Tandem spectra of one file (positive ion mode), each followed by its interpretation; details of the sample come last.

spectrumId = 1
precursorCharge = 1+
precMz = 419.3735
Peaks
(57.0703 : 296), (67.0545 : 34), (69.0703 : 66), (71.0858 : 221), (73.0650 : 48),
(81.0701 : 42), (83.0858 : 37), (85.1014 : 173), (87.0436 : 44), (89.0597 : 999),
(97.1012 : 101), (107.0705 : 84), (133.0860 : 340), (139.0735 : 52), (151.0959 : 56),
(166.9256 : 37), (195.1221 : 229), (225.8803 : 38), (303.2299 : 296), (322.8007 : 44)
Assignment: [M+H]+ of C24H50O5; a weak lead is 2-[2-[2-(2-hexadecoxyethoxy)ethoxy]ethoxy]ethanol, CCCCCCCCCCCCCCCCOCCOCCOCCOCCO or something close to it. Elutes at 7.0 min.
Structure candidates for C24H50O5 [M+H]+, most likely first: 2-[2-[2-(2-hexadecoxyethoxy)ethoxy]ethoxy]ethanol, CCCCCCCCCCCCCCCCOCCOCCOCCOCCO 64% | not listed 36%
Peak formulas, by exact mass: m/z 57.0703 C4H9+ | m/z 69.0703 C5H9+ | m/z 71.0858 C5H11+ | m/z 73.0650 C4H9O+ | m/z 81.0701 C6H9+ | m/z 85.1014 C6H13+ | m/z 87.0436 C4H7O2+ | m/z 97.1012 C7H13+ | m/z 107.0705 C4H11O3+ | m/z 151.0959 C6H15O4+ | m/z 195.1221 C8H19O5+

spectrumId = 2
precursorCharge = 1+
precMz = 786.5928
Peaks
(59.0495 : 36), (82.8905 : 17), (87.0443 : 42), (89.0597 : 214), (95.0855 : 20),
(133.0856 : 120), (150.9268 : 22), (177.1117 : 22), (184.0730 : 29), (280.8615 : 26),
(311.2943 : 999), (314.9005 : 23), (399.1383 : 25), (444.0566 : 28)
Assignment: [M+NH4]+ of C40H80O13; a weak lead is CCCCCCCCCCCCCCCCCC(=O)OCCOCCOCCOCCOCCOCCOCCOCCOCCOCCOCCO or something close to it. Elutes at 7.0 min.
Structure candidates for C40H80O13 [M+NH4]+, most likely first: CCCCCCCCCCCCCCCCCC(=O)OCCOCCOCCOCCOCCOCCOCCOCCOCCOCCOCCO 67% | not listed 33%
Peak formulas, by exact mass: m/z 87.0443 C4H7O2+ | m/z 89.0597 C4H9O2+ | m/z 133.0856 C6H13O3+ | m/z 311.2943 C20H39O2+

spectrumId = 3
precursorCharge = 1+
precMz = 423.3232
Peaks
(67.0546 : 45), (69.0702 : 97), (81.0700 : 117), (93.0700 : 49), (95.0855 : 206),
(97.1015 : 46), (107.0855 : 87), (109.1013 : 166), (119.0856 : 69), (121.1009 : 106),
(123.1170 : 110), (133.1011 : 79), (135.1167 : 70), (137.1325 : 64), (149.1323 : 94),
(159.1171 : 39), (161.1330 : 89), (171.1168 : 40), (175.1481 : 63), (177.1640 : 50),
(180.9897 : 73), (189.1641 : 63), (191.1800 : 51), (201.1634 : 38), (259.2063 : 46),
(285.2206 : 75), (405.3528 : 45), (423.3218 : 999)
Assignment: Ion C27H44NaO2+, likely [M+Na]+ of C27H44O2; structure open. Elutes at 7.1 min.
Structure candidates for C27H44O2 [M+Na]+, most likely first: alfacalcidol, C=C1C(=CC=C2CCCC3(C)C2CCC3C(C)CCCC(C)C)CC(O)CC1O 27% | Calcidiol, C=C1CCC(O)CC1=CC=C1CCCC2(C)C1CCC2C(C)CCCC(C)(C)O 17% | 7-Oxocholesterol, CC(C)CCCC(C)C1CCC2C3C(=O)C=C4CC(O)CCC4(C)C3CCC12C 4% | C=C1CCC(O)CC1=CC=C1CCCC2(C)C1CCC2C(C)CCC(O)C(C)C 4% | 22-Hydroxyvitamin D3, C=C1CCC(O)CC1=CC=C1CCCC2(C)C1CCC2C(C)C(O)CCC(C)C 3% | not listed 45%
Peak formulas, by exact mass: m/z 67.0546 C5H7+ | m/z 69.0702 C5H9+ | m/z 81.0700 C6H9+ | m/z 93.0700 C7H9+ | m/z 95.0855 C7H11+ | m/z 97.1015 C7H13+ | m/z 107.0855 C8H11+ | m/z 109.1013 C8H13+ | m/z 119.0856 C9H11+ | m/z 121.1009 C9H13+ | m/z 123.1170 C9H15+ | m/z 133.1011 C10H13+ | m/z 135.1167 C10H15+ | m/z 137.1325 C10H17+ | m/z 149.1323 C11H17+ | m/z 159.1171 C12H15+ | m/z 161.1330 C12H17+ | m/z 171.1168 C13H15+ | m/z 175.1481 C13H19+ | m/z 177.1640 C13H21+ | m/z 189.1641 C14H21+ | m/z 191.1800 C14H23+ | m/z 201.1634 C15H21+ | m/z 259.2063 C18H27O+ | m/z 285.2206 C20H29O+ | m/z 423.3218 C27H44NaO2+ (precursor)

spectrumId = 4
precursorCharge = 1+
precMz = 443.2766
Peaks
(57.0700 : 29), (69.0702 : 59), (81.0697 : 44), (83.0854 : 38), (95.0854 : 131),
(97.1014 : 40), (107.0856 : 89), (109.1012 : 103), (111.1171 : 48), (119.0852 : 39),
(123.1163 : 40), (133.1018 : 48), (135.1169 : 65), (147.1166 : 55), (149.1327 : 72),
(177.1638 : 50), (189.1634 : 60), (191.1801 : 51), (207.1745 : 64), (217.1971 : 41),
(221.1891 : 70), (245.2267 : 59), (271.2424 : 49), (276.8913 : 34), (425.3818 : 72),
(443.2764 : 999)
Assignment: Ion C25H40NaO5+, likely [M+Na]+ of C25H40O5; structure open. Elutes at 7.2 min.
Peak formulas, by exact mass: m/z 57.0700 C4H9+ | m/z 69.0702 C5H9+ | m/z 81.0697 C6H9+ | m/z 83.0854 C6H11+ | m/z 95.0854 C7H11+ | m/z 97.1014 C7H13+ | m/z 107.0856 C8H11+ | m/z 109.1012 C8H13+ | m/z 111.1171 C8H15+ | m/z 119.0852 C9H11+ | m/z 123.1163 C9H15+ | m/z 133.1018 C10H13+ | m/z 135.1169 C10H15+ | m/z 147.1166 C11H15+ | m/z 149.1327 C11H17+ | m/z 177.1638 C13H21+ | m/z 189.1634 C14H21+ | m/z 191.1801 C14H23+ | m/z 207.1745 C14H23O+ | m/z 221.1891 C15H25O+ | m/z 245.2267 C18H29+ | m/z 271.2424 C20H31+ | m/z 443.2764 C25H40NaO5+ (precursor)

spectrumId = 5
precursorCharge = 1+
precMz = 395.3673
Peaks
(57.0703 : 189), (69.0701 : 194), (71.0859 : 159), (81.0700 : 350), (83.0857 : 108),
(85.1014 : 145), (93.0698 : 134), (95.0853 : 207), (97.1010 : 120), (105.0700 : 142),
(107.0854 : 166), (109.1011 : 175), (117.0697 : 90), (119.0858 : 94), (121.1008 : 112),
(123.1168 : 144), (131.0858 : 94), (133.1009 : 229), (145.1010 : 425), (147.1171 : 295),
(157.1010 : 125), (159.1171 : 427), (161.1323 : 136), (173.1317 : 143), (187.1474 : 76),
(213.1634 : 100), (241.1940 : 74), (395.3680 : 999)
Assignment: Ion C29H47+, likely [M+H-2H2O]+ of C29H50O2; structure open. Elutes at 7.3 min.
Peak formulas, by exact mass: m/z 57.0703 C4H9+ | m/z 69.0701 C5H9+ | m/z 71.0859 C5H11+ | m/z 81.0700 C6H9+ | m/z 83.0857 C6H11+ | m/z 85.1014 C6H13+ | m/z 93.0698 C7H9+ | m/z 95.0853 C7H11+ | m/z 97.1010 C7H13+ | m/z 105.0700 C8H9+ | m/z 107.0854 C8H11+ | m/z 109.1011 C8H13+ | m/z 117.0697 C9H9+ | m/z 119.0858 C9H11+ | m/z 121.1008 C9H13+ | m/z 123.1168 C9H15+ | m/z 131.0858 C10H11+ | m/z 133.1009 C10H13+ | m/z 145.1010 C11H13+ | m/z 147.1171 C11H15+ | m/z 157.1010 C12H13+ | m/z 159.1171 C12H15+ | m/z 161.1323 C12H17+ | m/z 173.1317 C13H17+ | m/z 187.1474 C14H19+ | m/z 213.1634 C16H21+ | m/z 395.3680 C29H47+ (precursor)

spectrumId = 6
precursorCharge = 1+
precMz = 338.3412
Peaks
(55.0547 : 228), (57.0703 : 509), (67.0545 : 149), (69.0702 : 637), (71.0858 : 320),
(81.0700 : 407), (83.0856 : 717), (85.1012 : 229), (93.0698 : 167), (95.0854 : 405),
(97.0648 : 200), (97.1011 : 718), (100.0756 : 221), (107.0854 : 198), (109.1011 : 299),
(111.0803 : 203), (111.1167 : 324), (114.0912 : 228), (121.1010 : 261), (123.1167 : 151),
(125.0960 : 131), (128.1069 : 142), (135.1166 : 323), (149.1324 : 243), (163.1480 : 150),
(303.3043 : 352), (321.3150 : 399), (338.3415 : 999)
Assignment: Ion C22H44NO+, likely [M+H]+ of C22H43NO; structure open. Elutes at 7.3 min.
Peak formulas, by exact mass: m/z 55.0547 C4H7+ | m/z 57.0703 C4H9+ | m/z 67.0545 C5H7+ | m/z 69.0702 C5H9+ | m/z 71.0858 C5H11+ | m/z 81.0700 C6H9+ | m/z 83.0856 C6H11+ | m/z 85.1012 C6H13+ | m/z 93.0698 C7H9+ | m/z 95.0854 C7H11+ | m/z 97.0648 C6H9O+ | m/z 97.1011 C7H13+ | m/z 100.0756 C5H10NO+ | m/z 107.0854 C8H11+ | m/z 109.1011 C8H13+ | m/z 111.0803 C7H11O+ | m/z 111.1167 C8H15+ | m/z 114.0912 C6H12NO+ | m/z 121.1010 C9H13+ | m/z 123.1167 C9H15+ | m/z 125.0960 C8H13O+ | m/z 128.1069 C7H14NO+ | m/z 135.1166 C10H15+ | m/z 149.1324 C11H17+ | m/z 163.1480 C12H19+ | m/z 303.3043 C22H39+ loss of H2O + NH3 | m/z 321.3150 C22H41O+ loss of NH3 | m/z 338.3415 C22H44NO+ (precursor)

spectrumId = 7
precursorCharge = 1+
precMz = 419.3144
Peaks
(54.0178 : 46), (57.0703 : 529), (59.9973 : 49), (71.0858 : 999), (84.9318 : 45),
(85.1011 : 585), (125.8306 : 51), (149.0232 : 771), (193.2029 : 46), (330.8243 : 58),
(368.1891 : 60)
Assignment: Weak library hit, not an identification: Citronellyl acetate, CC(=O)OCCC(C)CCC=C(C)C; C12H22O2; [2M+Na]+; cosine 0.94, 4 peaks. Ranked ion formulas (unconfirmed): C26H43O4+, score 0.66. The first would be C26H42O4 as [M+H]+. Under C26H43O4+: assigned ions: 149.0232 C8H5O3+, 85.1011 C6H13+, 71.0858 C5H11+, 57.0703 C4H9+. Elutes at 7.4 min.

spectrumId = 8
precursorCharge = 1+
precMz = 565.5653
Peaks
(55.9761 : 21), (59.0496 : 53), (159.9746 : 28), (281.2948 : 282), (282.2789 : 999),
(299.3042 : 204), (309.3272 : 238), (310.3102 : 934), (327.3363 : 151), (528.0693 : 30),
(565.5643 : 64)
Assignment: Likely N-[2-(hexadecanoylamino)ethyl]octadecanamide, CCCCCCCCCCCCCCCCCC(=O)NCCNC(=O)CCCCCCCCCCCCCCC or a close isomer (C36H72N2O2, [M+H]+). Elutes at 7.7 min.
Structure candidates for C36H72N2O2 [M+H]+, most likely first: N-[2-(hexadecanoylamino)ethyl]octadecanamide, CCCCCCCCCCCCCCCCCC(=O)NCCNC(=O)CCCCCCCCCCCCCCC 73% | not listed 27%
Peak formulas, by exact mass: m/z 59.0496 C3H7O+ | m/z 281.2948 C18H37N2+ | m/z 282.2789 C18H36NO+ | m/z 309.3272 C20H41N2+ | m/z 310.3102 C20H40NO+ | m/z 327.3363 C20H43N2O+ | m/z 565.5643 C36H73N2O2+ (precursor)

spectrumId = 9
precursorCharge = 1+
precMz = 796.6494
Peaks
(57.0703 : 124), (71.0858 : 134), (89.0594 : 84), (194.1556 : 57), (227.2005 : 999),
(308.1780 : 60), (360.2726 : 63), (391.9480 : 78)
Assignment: Likely CCCCCCCCCCCCCOCCOCCOCCOCCOCCOCCOCCOCCOCCOC(=O)CCCCCCCCCCC or a close isomer (C43H86O11, [M+NH4]+). Elutes at 7.8 min.
Structure candidates for C43H86O11 [M+NH4]+, most likely first: CCCCCCCCCCCCCOCCOCCOCCOCCOCCOCCOCCOCCOCCOC(=O)CCCCCCCCCCC 74% | not listed 26%
Peak formulas, by exact mass: m/z 57.0703 C4H9+ | m/z 71.0858 C5H11+ | m/z 227.2005 C14H27O2+

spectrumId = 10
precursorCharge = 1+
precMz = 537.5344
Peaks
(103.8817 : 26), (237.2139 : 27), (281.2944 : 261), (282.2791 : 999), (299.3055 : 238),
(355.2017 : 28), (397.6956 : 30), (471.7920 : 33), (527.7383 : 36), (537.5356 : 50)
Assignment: Likely N-[2-(hexadecanoylamino)ethyl]hexadecanamide, CCCCCCCCCCCCCCCC(=O)NCCNC(=O)CCCCCCCCCCCCCCC or a close isomer (C34H68N2O2, [M+H]+). Class: Fatty Acyls. Elutes at 9.7 min.
Structure candidates for C34H68N2O2 [M+H]+, most likely first: N-[2-(hexadecanoylamino)ethyl]hexadecanamide, CCCCCCCCCCCCCCCC(=O)NCCNC(=O)CCCCCCCCCCCCCCC 72% | 2-hexyl-N-[2-(2-hexyldecanoylamino)ethyl]decanamide, CCCCCCCCC(CCCCCC)C(=O)NCCNC(=O)C(CCCCCC)CCCCCCCC 4% | not listed 24%
Peak formulas, by exact mass: m/z 281.2944 C18H37N2+ | m/z 282.2791 C18H36NO+ | m/z 299.3055 C18H39N2O+ | m/z 537.5356 C34H69N2O2+ (precursor)

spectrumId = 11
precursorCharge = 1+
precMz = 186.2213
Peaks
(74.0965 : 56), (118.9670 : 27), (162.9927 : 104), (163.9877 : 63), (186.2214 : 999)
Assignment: Ion formula C12H28N+; adduct and structure open. Elutes at 9.8 min.

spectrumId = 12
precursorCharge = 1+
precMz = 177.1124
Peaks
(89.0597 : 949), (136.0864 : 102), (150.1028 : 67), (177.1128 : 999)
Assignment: Tentative composition C8H17O4+. This scan alone may not settle the call. Elutes at 10.2 min.
Peak formulas, by exact mass: m/z 89.0597 C4H9O2+ loss of C4H8O2 | m/z 177.1128 C8H17O4+ (precursor)

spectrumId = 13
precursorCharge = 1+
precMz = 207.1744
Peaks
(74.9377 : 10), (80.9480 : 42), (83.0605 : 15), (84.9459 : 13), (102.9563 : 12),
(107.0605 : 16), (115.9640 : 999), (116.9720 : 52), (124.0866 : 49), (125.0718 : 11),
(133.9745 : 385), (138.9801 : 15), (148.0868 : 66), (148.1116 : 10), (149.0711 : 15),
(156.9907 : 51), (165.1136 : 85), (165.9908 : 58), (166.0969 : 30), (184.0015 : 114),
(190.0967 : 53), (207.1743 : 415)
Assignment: Tentative composition C14H23O+. The call may need more than this one scan. Some main peaks are unassigned, so the spectrum may be mixed. Elutes at 10.2 min.

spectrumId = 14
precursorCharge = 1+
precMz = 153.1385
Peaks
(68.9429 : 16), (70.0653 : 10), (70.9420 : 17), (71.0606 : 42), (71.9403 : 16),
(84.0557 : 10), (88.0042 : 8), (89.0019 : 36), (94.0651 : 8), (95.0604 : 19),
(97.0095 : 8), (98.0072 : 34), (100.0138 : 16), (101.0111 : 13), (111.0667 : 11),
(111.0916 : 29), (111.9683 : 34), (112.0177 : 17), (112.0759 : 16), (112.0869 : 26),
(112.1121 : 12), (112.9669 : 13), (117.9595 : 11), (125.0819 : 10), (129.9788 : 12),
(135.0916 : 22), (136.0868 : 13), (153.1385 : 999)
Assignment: Ion formula C9H17N2+; adduct and structure open. This scan alone may not settle the call. Elutes at 10.2 min.

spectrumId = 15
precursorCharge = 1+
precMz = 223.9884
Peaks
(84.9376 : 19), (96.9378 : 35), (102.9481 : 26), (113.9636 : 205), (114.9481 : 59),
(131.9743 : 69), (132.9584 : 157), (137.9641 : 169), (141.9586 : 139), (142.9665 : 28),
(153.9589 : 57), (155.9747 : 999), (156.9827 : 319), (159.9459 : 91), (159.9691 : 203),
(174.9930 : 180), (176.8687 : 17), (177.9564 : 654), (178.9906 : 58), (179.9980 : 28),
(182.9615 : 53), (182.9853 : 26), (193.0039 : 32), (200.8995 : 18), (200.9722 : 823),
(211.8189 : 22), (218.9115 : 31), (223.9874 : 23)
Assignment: Likely inorganic or metal-containing ion. Elutes at 10.2 min.

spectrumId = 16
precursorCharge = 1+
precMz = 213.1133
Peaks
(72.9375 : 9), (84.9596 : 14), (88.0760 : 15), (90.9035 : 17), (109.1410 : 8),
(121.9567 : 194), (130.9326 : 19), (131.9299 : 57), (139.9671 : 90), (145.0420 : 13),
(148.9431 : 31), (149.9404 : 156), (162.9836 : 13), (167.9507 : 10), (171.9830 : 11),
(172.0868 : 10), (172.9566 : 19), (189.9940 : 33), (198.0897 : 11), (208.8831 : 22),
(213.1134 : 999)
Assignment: Likely inorganic or metal-containing ion. Elutes at 10.3 min.

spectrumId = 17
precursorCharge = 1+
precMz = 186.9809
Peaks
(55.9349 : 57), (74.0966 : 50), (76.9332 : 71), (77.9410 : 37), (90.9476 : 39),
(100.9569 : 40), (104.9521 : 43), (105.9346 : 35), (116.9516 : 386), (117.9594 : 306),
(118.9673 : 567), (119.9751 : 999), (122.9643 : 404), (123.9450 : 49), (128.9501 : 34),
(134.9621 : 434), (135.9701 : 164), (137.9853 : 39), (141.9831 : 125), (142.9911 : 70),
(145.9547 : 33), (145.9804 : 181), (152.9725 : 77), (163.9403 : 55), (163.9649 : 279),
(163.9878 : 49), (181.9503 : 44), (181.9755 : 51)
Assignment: Likely inorganic or metal-containing ion. Elutes at 10.3 min.

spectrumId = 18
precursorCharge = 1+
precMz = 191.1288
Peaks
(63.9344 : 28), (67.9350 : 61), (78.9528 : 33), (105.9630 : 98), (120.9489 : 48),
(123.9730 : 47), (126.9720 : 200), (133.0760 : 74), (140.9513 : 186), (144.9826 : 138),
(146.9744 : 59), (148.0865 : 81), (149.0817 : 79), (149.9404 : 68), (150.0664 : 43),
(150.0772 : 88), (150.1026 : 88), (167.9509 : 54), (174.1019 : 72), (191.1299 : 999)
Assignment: Ion formula C10H15N4+; adduct and structure open. This scan alone may not settle the call. Elutes at 10.3 min.

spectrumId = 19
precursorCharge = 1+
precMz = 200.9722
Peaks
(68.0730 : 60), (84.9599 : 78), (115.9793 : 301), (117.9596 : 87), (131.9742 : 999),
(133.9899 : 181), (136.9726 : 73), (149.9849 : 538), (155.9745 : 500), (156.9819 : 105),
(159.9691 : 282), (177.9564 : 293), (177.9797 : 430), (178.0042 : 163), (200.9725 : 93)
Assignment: Likely inorganic or metal-containing ion. Elutes at 10.3 min.

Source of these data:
Organism: Homo sapiens
MS platform: Q Exactive
This injection: treatment: bacteriophage therapy with antibiotics; time: day 6; clinical group: Staphylococcus aureus device infection; method: C18 reverse phase, positive ESI, Q Exactive; extract: ethanol-water (1:1); material: nasal cavity swab
Dataset: Bacteriophage
